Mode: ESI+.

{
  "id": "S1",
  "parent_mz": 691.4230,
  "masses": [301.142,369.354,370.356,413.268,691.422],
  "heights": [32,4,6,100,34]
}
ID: Ion formula probably C40H60NaO8+. A better scan would help confirm this. RT = 709 s.
Fragment ions: 369.354 C27H45+; 691.422 precursor

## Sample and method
Source: Mus musculus
Study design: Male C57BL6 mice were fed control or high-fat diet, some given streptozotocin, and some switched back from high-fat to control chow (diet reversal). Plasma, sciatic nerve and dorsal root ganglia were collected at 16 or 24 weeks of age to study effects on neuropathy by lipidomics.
Strain: C57BL/6
Material: plasma
Treatment: high-fat diet, diet reversed to control
Time: 24 weeks of age
Study: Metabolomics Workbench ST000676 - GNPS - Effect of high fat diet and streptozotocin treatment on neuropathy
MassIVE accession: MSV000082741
